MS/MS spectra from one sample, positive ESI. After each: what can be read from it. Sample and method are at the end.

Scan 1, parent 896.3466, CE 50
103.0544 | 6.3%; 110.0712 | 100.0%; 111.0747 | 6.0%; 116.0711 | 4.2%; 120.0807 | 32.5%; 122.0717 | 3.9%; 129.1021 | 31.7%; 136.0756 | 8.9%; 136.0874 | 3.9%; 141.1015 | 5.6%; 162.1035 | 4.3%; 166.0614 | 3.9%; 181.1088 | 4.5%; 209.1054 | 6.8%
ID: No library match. No formula scored well. Low-mass fragments fit 136.0756 C8H10NO+, 129.1021 C6H13N2O+, 120.0807 C8H10N+, 110.0712 C5H8N3+, 103.0544 C8H7+. It comes off at 14.8 min.

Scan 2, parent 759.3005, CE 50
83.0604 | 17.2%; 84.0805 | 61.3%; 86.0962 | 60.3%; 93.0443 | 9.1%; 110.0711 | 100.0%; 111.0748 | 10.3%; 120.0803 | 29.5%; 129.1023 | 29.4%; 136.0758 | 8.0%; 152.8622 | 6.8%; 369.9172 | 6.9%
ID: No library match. No formula scored well. Low-mass fragments fit 136.0758 C8H10NO+, 129.1023 C6H13N2O+, 120.0803 C8H10N+, 110.0711 C5H8N3+, 93.0443 C5H5N2+, 86.0962 C5H12N+, 84.0805 C5H10N+, 83.0604 C4H7N2+. The spectrum may be mixed. It comes off at 14.8 min.

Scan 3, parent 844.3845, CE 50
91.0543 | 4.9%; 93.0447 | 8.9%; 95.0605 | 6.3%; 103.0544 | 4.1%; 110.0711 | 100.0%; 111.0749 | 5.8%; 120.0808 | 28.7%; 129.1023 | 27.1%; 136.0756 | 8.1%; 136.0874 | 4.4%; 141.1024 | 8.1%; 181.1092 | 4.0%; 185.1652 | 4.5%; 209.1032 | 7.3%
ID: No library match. No formula scored well. Low-mass fragments fit 141.1024 C7H13N2O+, 136.0756 C8H10NO+, 129.1023 C6H13N2O+, 120.0808 C8H10N+, 110.0711 C5H8N3+, 95.0605 C5H7N2+, 93.0447 C5H5N2+. The spectrum may be mixed. It comes off at 14.8 min.

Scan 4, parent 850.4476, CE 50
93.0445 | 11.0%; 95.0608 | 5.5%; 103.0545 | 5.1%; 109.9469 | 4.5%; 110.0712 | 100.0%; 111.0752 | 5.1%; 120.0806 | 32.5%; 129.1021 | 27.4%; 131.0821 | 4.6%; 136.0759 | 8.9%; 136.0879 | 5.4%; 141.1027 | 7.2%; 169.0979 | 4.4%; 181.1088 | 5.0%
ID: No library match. No formula scored well. Low-mass fragments fit 136.0759 C8H10NO+, 129.1021 C6H13N2O+, 120.0806 C8H10N+, 110.0712 C5H8N3+, 103.0545 C8H7+, 93.0445 C5H5N2+. The spectrum may be mixed. It comes off at 14.8 min.

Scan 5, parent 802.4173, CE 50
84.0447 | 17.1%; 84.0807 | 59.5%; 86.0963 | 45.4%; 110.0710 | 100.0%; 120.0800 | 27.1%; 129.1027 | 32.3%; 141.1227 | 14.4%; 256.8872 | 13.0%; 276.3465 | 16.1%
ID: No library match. No formula scored well. Low-mass fragments fit 110.0710 C5H8N3+, 86.0963 C5H12N+, 84.0807 C5H10N+, 84.0447 C4H6NO+. The spectrum may be mixed. It comes off at 14.8 min.

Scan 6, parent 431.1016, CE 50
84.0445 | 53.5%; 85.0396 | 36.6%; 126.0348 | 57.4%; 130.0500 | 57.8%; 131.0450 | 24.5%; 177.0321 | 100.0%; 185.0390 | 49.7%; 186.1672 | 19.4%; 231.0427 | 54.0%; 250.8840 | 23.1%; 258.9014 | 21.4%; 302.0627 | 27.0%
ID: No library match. No formula scored well. Low-mass fragments fit 130.0500 C5H8NO3+, 85.0396 C3H5N2O+, 84.0445 C4H6NO+. It comes off at 14.8 min.

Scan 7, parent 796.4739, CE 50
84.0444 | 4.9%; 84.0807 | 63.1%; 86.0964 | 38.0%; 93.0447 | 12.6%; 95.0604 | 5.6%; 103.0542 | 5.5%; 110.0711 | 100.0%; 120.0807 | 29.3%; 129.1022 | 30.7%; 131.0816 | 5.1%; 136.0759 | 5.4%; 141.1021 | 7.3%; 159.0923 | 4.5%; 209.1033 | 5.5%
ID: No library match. No formula scored well. Low-mass fragments fit 141.1021 C7H13N2O+, 136.0759 C8H10NO+, 131.0816 C5H11N2O2+, 129.1022 C6H13N2O+, 120.0807 C8H10N+, 110.0711 C5H8N3+, 103.0542 C8H7+, 95.0604 C5H7N2+, 93.0447 C5H5N2+, 86.0964 C5H12N+, 84.0807 C5H10N+. The spectrum may be mixed. It comes off at 14.7 min.

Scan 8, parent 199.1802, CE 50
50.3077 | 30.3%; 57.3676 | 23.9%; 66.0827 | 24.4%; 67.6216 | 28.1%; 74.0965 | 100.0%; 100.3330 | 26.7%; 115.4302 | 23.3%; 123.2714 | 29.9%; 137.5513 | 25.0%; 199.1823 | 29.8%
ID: Composition C11H23N2O+; not identified further. This scan alone may not settle the call. Some main peaks are unassigned, so the spectrum may be mixed. It comes off at 14.8 min.

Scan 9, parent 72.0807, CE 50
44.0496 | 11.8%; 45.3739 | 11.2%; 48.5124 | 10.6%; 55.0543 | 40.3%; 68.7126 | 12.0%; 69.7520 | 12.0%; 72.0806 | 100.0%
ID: C4H10N+; most likely C4H9N as [M+H]+. No structure assigned. It comes off at 14.8 min.
Chance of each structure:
  Pyrrolidine, C1CCNC1 as [M+H]+, p=0.22
  1-aminobutan-2-ol, CCC(O)CN as [M+H-H2O]+, p=0.03
  not listed, p=0.75
Assigned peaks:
  72.0806 = C4H10N+ (precursor)
  55.0543 = C4H7+
  44.0496 = C2H6N+

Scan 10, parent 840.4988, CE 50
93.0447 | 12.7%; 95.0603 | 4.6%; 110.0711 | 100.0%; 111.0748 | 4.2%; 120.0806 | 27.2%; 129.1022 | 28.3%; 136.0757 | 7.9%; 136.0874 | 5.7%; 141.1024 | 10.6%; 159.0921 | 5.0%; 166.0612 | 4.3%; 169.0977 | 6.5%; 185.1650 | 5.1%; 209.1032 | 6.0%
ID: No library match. No formula scored well. Low-mass fragments fit 141.1024 C7H13N2O+, 136.0757 C8H10NO+, 129.1022 C6H13N2O+, 120.0806 C8H10N+, 110.0711 C5H8N3+, 93.0447 C5H5N2+. The spectrum may be mixed. It comes off at 14.9 min.

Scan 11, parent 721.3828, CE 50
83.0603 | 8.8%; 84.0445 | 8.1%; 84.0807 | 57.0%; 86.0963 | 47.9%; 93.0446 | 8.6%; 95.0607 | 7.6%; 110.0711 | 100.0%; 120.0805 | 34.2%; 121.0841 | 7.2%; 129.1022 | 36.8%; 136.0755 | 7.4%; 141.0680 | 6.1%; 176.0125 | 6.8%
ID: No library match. No formula scored well. Low-mass fragments fit 136.0755 C8H10NO+, 129.1022 C6H13N2O+, 120.0805 C8H10N+, 110.0711 C5H8N3+, 95.0607 C5H7N2+, 93.0446 C5H5N2+, 86.0963 C5H12N+, 84.0807 C5H10N+, 84.0445 C4H6NO+, 83.0603 C4H7N2+. The spectrum may be mixed. It comes off at 14.8 min.

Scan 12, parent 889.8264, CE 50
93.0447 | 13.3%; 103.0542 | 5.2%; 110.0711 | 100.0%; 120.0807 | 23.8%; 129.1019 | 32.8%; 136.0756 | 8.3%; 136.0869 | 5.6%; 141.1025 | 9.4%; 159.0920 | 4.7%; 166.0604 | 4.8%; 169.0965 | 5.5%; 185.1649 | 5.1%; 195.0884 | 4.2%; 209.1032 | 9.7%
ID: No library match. No formula scored well. Low-mass fragments fit 169.0965 C8H13N2O2+, 141.1025 C7H13N2O+, 136.0869 C7H10N3+, 136.0756 C8H10NO+, 129.1019 C6H13N2O+, 120.0807 C8H10N+, 110.0711 C5H8N3+, 103.0542 C8H7+, 93.0447 C5H5N2+. The spectrum may be mixed. It comes off at 14.9 min.

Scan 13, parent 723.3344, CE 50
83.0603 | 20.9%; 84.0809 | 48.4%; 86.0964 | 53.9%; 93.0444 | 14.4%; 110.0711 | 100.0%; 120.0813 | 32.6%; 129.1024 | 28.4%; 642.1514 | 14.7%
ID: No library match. No formula scored well. Low-mass fragments fit 129.1024 C6H13N2O+, 110.0711 C5H8N3+, 93.0444 C5H5N2+, 86.0964 C5H12N+, 84.0809 C5H10N+, 83.0603 C4H7N2+. The spectrum may be mixed. It comes off at 14.8 min.

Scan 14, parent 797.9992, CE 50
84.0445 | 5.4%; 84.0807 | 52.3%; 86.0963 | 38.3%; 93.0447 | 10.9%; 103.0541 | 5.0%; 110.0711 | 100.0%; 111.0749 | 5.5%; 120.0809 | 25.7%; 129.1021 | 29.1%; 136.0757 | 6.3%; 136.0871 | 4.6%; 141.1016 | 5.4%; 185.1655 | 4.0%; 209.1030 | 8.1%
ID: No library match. No formula scored well. Low-mass fragments fit 141.1016 C7H13N2O+, 136.0757 C8H10NO+, 129.1021 C6H13N2O+, 120.0809 C8H10N+, 110.0711 C5H8N3+, 93.0447 C5H5N2+, 86.0963 C5H12N+, 84.0807 C5H10N+, 84.0445 C4H6NO+. The spectrum may be mixed. It comes off at 14.7 min.

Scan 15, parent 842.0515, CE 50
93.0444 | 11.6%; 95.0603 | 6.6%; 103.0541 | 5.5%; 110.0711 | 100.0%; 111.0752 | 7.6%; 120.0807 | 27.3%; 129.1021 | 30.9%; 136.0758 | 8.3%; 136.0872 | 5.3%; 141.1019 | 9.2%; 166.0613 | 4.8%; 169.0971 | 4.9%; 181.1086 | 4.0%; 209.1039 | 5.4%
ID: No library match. No formula scored well. Low-mass fragments fit 141.1019 C7H13N2O+, 136.0872 C7H10N3+, 136.0758 C8H10NO+, 129.1021 C6H13N2O+, 120.0807 C8H10N+, 110.0711 C5H8N3+, 103.0541 C8H7+, 95.0603 C5H7N2+, 93.0444 C5H5N2+. The spectrum may be mixed. It comes off at 14.9 min.

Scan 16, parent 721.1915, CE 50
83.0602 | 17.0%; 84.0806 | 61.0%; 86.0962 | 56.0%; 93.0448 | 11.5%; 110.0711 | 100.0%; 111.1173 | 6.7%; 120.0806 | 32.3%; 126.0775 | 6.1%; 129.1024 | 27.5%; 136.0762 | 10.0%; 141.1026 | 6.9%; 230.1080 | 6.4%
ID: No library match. No formula scored well. Low-mass fragments fit 141.1026 C7H13N2O+, 129.1024 C6H13N2O+, 120.0806 C8H10N+, 110.0711 C5H8N3+, 93.0448 C5H5N2+, 86.0962 C5H12N+, 84.0806 C5H10N+, 83.0602 C4H7N2+. The spectrum may be mixed. It comes off at 14.8 min.

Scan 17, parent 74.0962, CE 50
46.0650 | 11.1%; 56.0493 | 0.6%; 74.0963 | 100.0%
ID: Composition C4H12N+; not identified further. Possibly formed in the source. It comes off at 14.8 min.
Assigned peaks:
  74.0963 = C4H12N+ (precursor)
  46.0650 = C2H8N+

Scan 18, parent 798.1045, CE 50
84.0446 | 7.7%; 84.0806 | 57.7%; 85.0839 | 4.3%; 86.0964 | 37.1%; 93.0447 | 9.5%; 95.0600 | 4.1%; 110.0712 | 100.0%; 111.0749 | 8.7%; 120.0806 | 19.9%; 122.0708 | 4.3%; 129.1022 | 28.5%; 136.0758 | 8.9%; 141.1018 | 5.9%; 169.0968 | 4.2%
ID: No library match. No formula scored well. Low-mass fragments fit 141.1018 C7H13N2O+, 136.0758 C8H10NO+, 129.1022 C6H13N2O+, 120.0806 C8H10N+, 110.0712 C5H8N3+, 93.0447 C5H5N2+, 86.0964 C5H12N+, 84.0806 C5H10N+, 84.0446 C4H6NO+. The spectrum may be mixed. It comes off at 14.8 min.

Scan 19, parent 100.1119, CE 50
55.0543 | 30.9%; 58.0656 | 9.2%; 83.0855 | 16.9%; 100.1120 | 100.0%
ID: C6H14N+; most likely C6H13N as [M+H]+. No structure assigned. It comes off at 14.8 min.
Chance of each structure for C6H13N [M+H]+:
  Cyclohexylamine, NC1CCCCC1, p=0.37
  2,4-dimethylcyclobutan-1-amine, CC1CC(C)C1N, p=0.08
  2-ethyl-3-methylcyclopropan-1-amine, CCC1C(C)C1N, p=0.08
  1-(2-methylcyclopropyl)ethanamine, CC(N)C1CC1C, p=0.03
  not listed, p=0.44
Assigned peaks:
  100.1120 = C6H14N+ (precursor)
  83.0855 = C6H11+
  58.0656 = C3H8N+
  55.0543 = C4H7+

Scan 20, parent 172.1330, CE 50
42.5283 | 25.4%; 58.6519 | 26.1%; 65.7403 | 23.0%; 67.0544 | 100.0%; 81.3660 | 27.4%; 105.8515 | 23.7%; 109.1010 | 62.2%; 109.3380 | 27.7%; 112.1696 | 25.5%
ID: Composition C9H18NO2+; not identified further. Some main peaks are unassigned, so the spectrum may be mixed. It comes off at 14.8 min.

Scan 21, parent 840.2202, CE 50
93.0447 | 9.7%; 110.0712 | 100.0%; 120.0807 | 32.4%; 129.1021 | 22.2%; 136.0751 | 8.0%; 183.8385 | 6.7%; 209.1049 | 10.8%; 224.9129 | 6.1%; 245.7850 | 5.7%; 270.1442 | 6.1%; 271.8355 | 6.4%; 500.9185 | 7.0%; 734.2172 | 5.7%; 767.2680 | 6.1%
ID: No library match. No formula scored well. Low-mass fragments fit 136.0751 C8H10NO+, 129.1021 C6H13N2O+, 120.0807 C8H10N+, 110.0712 C5H8N3+, 93.0447 C5H5N2+. The spectrum may be mixed. It comes off at 14.7 min.

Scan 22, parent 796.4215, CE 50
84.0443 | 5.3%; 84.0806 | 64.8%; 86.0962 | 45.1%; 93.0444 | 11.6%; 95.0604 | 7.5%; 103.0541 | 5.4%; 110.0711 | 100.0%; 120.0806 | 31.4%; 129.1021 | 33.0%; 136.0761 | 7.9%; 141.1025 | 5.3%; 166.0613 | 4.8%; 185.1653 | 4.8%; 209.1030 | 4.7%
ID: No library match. No formula scored well. Low-mass fragments fit 141.1025 C7H13N2O+, 129.1021 C6H13N2O+, 120.0806 C8H10N+, 110.0711 C5H8N3+, 103.0541 C8H7+, 95.0604 C5H7N2+, 93.0444 C5H5N2+, 86.0962 C5H12N+, 84.0806 C5H10N+, 84.0443 C4H6NO+. The spectrum may be mixed. It comes off at 14.8 min.

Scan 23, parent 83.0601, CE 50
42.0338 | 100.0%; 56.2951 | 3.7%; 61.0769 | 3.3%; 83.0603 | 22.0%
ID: Composition C4H7N2+; not identified further. This scan alone may not settle the call. It comes off at 14.8 min.
Assigned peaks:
  83.0603 = C4H7N2+ (precursor)
  42.0338 = C2H4N+

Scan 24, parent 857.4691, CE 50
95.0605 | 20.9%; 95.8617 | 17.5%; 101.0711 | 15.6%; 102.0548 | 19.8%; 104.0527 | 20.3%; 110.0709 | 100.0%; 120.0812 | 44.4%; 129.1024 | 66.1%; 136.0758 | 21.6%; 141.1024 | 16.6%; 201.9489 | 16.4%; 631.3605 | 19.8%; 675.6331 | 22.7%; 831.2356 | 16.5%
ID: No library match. No formula scored well. Low-mass fragments fit 141.1024 C7H13N2O+, 136.0758 C8H10NO+, 129.1024 C6H13N2O+, 110.0709 C5H8N3+, 102.0548 C4H8NO2+, 101.0711 C4H9N2O+, 95.0605 C5H7N2+. The spectrum may be mixed. It comes off at 14.8 min.

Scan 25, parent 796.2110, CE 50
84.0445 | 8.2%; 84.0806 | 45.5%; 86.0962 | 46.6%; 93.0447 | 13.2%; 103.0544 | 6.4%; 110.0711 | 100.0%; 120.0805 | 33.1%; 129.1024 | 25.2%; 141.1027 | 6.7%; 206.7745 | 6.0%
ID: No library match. No formula scored well. Low-mass fragments fit 129.1024 C6H13N2O+, 120.0805 C8H10N+, 110.0711 C5H8N3+, 103.0544 C8H7+, 93.0447 C5H5N2+, 86.0962 C5H12N+, 84.0806 C5H10N+, 84.0445 C4H6NO+. The spectrum may be mixed. It comes off at 14.9 min.

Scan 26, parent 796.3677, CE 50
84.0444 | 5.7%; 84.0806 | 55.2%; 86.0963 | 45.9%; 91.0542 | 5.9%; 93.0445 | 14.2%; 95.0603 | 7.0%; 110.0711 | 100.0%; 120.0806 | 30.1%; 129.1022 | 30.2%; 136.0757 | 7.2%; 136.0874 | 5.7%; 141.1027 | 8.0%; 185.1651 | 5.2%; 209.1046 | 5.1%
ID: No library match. No formula scored well. Low-mass fragments fit 136.0757 C8H10NO+, 129.1022 C6H13N2O+, 120.0806 C8H10N+, 110.0711 C5H8N3+, 95.0603 C5H7N2+, 93.0445 C5H5N2+, 91.0542 C7H7+, 86.0963 C5H12N+, 84.0806 C5H10N+, 84.0444 C4H6NO+. The spectrum may be mixed. It comes off at 14.7 min.

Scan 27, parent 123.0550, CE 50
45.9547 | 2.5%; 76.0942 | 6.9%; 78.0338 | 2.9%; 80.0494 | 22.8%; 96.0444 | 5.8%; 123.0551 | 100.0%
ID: [M+H]+ of C6H6N2O; a weak lead is Nicotinamide, NC(=O)c1cccnc1 or something close to it. It comes off at 14.7 min.
Chance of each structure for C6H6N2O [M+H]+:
  Nicotinamide, NC(=O)c1cccnc1, p=0.48
  Isonicotinamide, NC(=O)c1ccncc1, p=0.15
  not listed, p=0.37
Assigned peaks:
  123.0551 = C6H7N2O+ (precursor)
  96.0444 = C5H6NO+
  80.0494 = C5H6N+
  78.0338 = C5H4N+

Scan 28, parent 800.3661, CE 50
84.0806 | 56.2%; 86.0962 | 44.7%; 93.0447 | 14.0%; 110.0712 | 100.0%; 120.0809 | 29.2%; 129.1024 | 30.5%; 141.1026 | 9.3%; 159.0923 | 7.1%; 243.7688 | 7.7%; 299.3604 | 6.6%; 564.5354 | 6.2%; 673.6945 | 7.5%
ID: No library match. No formula scored well. Low-mass fragments fit 141.1026 C7H13N2O+, 129.1024 C6H13N2O+, 120.0809 C8H10N+, 110.0712 C5H8N3+, 93.0447 C5H5N2+, 86.0962 C5H12N+, 84.0806 C5H10N+. The spectrum may be mixed. It comes off at 14.8 min.

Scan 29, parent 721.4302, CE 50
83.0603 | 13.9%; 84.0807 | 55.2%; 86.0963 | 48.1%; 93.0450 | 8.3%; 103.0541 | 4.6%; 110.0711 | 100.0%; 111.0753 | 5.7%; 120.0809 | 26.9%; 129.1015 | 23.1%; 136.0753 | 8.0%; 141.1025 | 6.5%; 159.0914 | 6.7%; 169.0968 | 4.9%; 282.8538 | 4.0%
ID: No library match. Tentative formulas, best first: C30H62N6NaO12+, score 0.15. Low-mass fragments fit 159.0914 C10H11N2+, 141.1025 C7H13N2O+, 136.0753 C8H10NO+, 120.0809 C8H10N+, 110.0711 C5H8N3+, 93.0450 C5H5N2+, 86.0963 C5H12N+, 84.0807 C5H10N+, 83.0603 C4H7N2+. The spectrum may be mixed. It comes off at 14.8 min.

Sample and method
Organism or sample type: Homo sapiens (uninfected)
Acquired on: Thermo Orbitrap Exploris 240
Dose: 41 µM
Health: uninfected
Time: 8 h
Material: red blood cells
Run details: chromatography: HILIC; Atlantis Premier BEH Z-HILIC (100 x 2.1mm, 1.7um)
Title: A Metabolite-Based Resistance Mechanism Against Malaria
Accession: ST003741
